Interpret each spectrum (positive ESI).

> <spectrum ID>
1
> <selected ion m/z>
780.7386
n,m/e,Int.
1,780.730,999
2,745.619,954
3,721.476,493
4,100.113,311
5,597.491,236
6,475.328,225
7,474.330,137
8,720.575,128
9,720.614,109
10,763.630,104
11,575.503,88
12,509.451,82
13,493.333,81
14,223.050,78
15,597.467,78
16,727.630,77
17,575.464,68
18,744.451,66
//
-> Ion formula probably C49H98NO5+. A better scan would help confirm this. Observed at 583 s.

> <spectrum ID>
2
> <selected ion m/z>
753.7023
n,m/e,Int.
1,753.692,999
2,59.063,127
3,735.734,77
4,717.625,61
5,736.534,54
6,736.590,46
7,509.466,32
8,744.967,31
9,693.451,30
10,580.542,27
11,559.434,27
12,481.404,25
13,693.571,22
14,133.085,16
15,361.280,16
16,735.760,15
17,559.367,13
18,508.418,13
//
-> Ion formula probably C46H93N2O5+. This ion alone may not settle the call. Observed at 590 s.

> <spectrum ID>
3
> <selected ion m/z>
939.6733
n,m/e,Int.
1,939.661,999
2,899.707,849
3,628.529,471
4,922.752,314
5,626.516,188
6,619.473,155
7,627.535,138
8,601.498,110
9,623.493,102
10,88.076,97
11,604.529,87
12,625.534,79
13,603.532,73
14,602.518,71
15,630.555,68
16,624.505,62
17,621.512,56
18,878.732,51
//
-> Ion formula probably C59H96KO6+. This ion alone may not settle the call. Observed at 597 s.

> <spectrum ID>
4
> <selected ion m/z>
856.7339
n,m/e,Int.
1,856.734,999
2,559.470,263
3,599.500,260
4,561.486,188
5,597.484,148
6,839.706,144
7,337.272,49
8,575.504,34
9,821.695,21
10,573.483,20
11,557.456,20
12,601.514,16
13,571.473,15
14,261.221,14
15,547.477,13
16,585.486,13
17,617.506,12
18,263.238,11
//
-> The ion is C54H98NO6+. Observed at 598 s.

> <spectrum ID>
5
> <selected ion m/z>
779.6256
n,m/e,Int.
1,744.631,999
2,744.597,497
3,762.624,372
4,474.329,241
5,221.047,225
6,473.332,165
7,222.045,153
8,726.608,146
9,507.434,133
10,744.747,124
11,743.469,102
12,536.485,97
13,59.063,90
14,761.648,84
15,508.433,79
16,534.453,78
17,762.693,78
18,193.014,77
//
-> Ion formula probably C49H83N2O5+. This ion alone may not settle the call. Observed at 601 s.

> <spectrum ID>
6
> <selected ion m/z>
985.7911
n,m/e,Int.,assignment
1,985.798,999,C63H105N2O6+ precursor
2,903.727,461,
3,925.717,184,C60H95NO6+•
4,900.699,75,C57H92N2O6+•
5,941.725,70,
6,639.491,70,C43H63N2O2+
7,927.729,50,C60H97NO6+•
8,941.688,47,
9,325.209,46,
10,927.763,29,C60H99N2O5+ loss of C3H6O
11,900.723,27,C62H94NO3+ loss of CH11NO3
12,902.686,25,
13,59.064,25,
//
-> Ion formula probably C63H105N2O6+. This ion alone may not settle the call. (p = 0.79). Observed at 605 s.

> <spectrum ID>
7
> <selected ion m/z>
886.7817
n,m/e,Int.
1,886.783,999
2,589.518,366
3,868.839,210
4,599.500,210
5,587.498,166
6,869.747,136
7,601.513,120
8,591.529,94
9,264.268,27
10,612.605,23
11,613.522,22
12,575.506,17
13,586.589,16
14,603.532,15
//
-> The ion is C56H104NO6+. Observed at 626 s.

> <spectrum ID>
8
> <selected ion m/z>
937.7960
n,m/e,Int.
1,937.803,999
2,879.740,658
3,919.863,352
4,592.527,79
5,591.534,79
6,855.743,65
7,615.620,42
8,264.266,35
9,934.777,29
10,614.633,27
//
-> Ion formula probably C60H106NO6+. Observed at 627 s.

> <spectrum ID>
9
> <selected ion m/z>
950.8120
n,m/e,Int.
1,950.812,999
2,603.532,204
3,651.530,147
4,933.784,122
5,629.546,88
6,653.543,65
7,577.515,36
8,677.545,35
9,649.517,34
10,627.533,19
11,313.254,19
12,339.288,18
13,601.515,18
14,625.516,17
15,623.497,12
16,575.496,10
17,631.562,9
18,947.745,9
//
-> The ion is C61H108NO6+. Observed at 630 s.

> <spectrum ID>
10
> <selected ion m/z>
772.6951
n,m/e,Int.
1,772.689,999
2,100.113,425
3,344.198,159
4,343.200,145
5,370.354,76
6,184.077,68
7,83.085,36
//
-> By mass alone: 100.113 C6H14N+, 83.085 C6H11+. Formula: undetermined. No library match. Observed at 642 s.

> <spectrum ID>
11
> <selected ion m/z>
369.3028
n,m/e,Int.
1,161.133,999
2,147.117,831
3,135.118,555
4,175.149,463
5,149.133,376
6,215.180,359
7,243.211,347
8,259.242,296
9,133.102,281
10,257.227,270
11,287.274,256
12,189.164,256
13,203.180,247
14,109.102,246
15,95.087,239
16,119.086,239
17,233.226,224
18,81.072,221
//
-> By mass alone: 161.133 C12H17+, 149.133 C11H17+, 147.117 C11H15+, 135.118 C10H15+, 133.102 C10H13+, 119.086 C9H11+, 109.102 C8H13+, 95.087 C7H11+. Formula: undetermined. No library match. Observed at 659 s.

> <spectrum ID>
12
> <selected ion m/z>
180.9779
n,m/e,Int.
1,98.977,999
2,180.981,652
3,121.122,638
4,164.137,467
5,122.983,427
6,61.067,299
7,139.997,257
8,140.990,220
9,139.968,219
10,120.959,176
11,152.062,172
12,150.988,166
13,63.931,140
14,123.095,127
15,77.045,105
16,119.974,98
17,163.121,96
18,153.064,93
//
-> Likely inorganic or metal-containing ion. A better scan would help confirm this. (p = 0.74). Observed at 674 s.

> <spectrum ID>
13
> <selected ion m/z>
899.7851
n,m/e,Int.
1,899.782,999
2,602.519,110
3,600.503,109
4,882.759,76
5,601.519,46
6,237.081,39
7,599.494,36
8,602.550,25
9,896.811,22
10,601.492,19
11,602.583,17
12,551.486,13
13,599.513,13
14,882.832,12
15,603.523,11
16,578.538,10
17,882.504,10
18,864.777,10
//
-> Ion formula probably C57H104NO6+. The selected precursor is its M+1 isotope peak. (p = 0.56). Observed at 691 s.

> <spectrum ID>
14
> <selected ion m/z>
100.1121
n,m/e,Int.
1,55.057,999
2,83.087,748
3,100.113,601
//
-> The ion is C6H14N+. Possibly formed in the source. Observed at 692 s.

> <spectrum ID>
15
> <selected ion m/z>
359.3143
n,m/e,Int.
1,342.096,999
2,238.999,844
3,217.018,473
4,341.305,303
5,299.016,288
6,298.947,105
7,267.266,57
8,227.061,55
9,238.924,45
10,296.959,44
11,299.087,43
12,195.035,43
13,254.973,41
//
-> The ion is C21H43O4+. Observed at 712 s.

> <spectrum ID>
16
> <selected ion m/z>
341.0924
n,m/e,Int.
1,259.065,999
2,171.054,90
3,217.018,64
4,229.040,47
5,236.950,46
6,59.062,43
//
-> Tentative formulas, best first: C18H14FN2O4+, score 0.11. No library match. Observed at 720 s.

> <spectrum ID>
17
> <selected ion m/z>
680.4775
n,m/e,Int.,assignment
1,663.452,999,C42H64O4P+ loss of NH3
2,607.390,353,C38H56O4P+ loss of C4H11N
3,551.327,257,C34H48O4P+ loss of C8H19N
4,495.265,239,C30H40O4P+ loss of C12H27N
5,680.478,147,C42H67NO4P+ precursor
6,439.204,55,C26H32O4P+
//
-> [M+NH4]+ of C42H63O4P; probably Tris(2,4-di-tert-butylphenyl)phosphate, CC(C)(C)c1ccc(OP(=O)(Oc2ccc(C(C)(C)C)cc2C(C)(C)C)Oc2ccc(C(C)(C)C)cc2C(C)(C)C)c(C(C)(C)C)c1 or a near isomer. (p = 0.78). Observed at 764 s.
Ranked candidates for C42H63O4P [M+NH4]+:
- Tris(2,4-di-tert-butylphenyl)phosphate, CC(C)(C)c1ccc(OP(=O)(Oc2ccc(C(C)(C)C)cc2C(C)(C)C)Oc2ccc(C(C)(C)C)cc2C(C)(C)C)c(C(C)(C)C)c1 (36%)
- tris(3,5-ditert-butylphenyl) phosphate, CC(C)(C)c1cc(OP(=O)(Oc2cc(C(C)(C)C)cc(C(C)(C)C)c2)Oc2cc(C(C)(C)C)cc(C(C)(C)C)c2)cc(C(C)(C)C)c1 (4%)
- something else (60%)

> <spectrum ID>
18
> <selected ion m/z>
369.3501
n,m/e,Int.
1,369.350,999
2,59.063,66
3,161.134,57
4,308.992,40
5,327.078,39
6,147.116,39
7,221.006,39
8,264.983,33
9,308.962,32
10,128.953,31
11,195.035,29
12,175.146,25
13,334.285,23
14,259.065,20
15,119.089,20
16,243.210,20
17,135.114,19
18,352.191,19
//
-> Ion formula probably C27H45+. A better scan would help confirm this. Observed at 802 s.

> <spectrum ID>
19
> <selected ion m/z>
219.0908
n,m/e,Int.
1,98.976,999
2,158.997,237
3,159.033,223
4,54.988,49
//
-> Likely metal adduct ion. (p = 0.71). Observed at 812 s.

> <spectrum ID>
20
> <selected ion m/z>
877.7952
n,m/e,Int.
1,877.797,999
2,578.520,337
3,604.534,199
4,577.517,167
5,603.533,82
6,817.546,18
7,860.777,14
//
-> Ion formula probably C55H106NO6+. The selected precursor is its M+1 isotope peak. (p = 0.56). Observed at 827 s.

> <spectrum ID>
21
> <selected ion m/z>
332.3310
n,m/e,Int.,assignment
1,332.331,999,C23H42N+ precursor
2,149.060,130,
3,119.086,118,C9H11+
4,240.268,103,C16H34N+ loss of C7H8
5,91.055,74,C7H7+
6,212.237,35,C14H30N+ loss of C9H12
7,315.131,30,
8,271.940,24,
9,105.033,18,
10,58.068,16,
11,227.954,15,
12,314.277,11,
13,315.245,11,
14,117.071,9,C9H9+
15,297.171,9,
16,315.212,9,
17,207.034,8,
18,297.202,8,
//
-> The ion is C23H42N+. Class: Benzene and substituted derivatives. (p = 0.96). Observed at 833 s.

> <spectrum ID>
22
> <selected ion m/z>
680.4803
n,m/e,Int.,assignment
1,663.450,999,C42H64O4P+ loss of NH3
2,607.389,328,C38H56O4P+ loss of C4H11N
3,551.326,258,C34H48O4P+ loss of C8H19N
4,495.264,239,C30H40O4P+ loss of C12H27N
5,680.476,135,C42H67NO4P+ precursor
6,439.201,53,C26H32O4P+
//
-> [M+NH4]+ of C42H63O4P; probably Tris(2,4-di-tert-butylphenyl)phosphate, CC(C)(C)c1ccc(OP(=O)(Oc2ccc(C(C)(C)C)cc2C(C)(C)C)Oc2ccc(C(C)(C)C)cc2C(C)(C)C)c(C(C)(C)C)c1 or a near isomer. Class: Organic phosphoric acids and derivatives. (p = 0.78). Observed at 873 s.
Ranked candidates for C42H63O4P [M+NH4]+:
- Tris(2,4-di-tert-butylphenyl)phosphate, CC(C)(C)c1ccc(OP(=O)(Oc2ccc(C(C)(C)C)cc2C(C)(C)C)Oc2ccc(C(C)(C)C)cc2C(C)(C)C)c(C(C)(C)C)c1 (36%)
- tris(3,5-ditert-butylphenyl) phosphate, CC(C)(C)c1cc(OP(=O)(Oc2cc(C(C)(C)C)cc(C(C)(C)C)c2)Oc2cc(C(C)(C)C)cc(C(C)(C)C)c2)cc(C(C)(C)C)c1 (4%)
- something else (60%)

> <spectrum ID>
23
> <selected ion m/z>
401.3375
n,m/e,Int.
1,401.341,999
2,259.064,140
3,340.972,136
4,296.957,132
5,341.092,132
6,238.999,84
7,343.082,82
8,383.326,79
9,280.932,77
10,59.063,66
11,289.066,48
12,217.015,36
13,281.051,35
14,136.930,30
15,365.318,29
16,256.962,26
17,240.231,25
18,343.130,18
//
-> Ion formula probably C27H45O2+. This spectrum alone may not be enough to confirm it. Observed at 884 s.

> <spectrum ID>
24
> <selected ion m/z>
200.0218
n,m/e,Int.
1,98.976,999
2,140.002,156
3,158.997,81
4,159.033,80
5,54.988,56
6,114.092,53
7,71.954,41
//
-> Reads as calcium adduct ion (CaC6H10NO4+). (p = 0.80). Observed at 930 s.

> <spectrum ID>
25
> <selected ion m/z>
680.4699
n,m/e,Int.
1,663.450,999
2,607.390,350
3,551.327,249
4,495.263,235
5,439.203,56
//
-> Precursor loses NH3 to 663.450. Tentative formulas, best first: C35H70NO9S+, score 0.12. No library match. Observed at 941 s.

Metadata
Source: Homo sapiens
Study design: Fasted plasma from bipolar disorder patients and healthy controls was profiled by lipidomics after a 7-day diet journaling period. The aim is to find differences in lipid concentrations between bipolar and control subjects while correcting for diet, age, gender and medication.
Method: positive mode QTOF
Clinical group: healthy control
Material: fasted plasma
Dataset: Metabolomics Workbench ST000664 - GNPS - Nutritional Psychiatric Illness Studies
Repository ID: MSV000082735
